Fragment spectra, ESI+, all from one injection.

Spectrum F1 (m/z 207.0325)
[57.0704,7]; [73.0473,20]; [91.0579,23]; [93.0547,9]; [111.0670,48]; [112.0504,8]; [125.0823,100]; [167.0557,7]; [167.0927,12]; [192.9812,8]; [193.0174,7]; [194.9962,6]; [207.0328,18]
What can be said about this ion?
Likely metal adduct ion. A better scan would help confirm this. (p = 0.87). Observed at 15.9 min.

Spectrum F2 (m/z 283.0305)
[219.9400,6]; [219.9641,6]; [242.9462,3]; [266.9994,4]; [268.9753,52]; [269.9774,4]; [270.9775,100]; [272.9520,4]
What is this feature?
Likely inorganic or metal-containing ion. (p = 0.80). Observed at 16.0 min.

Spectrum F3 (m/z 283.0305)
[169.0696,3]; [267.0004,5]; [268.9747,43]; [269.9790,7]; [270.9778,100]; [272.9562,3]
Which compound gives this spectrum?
Likely inorganic or metal-containing ion. (p = 0.80). Observed at 16.0 min.

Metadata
Acquired on: Q Exactive HF
Preparation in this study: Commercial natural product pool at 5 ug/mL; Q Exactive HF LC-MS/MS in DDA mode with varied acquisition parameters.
Dose: 5 ug/mL
Method: DDA, monoisotopic selection off
Material: commercial natural products pool
Dataset: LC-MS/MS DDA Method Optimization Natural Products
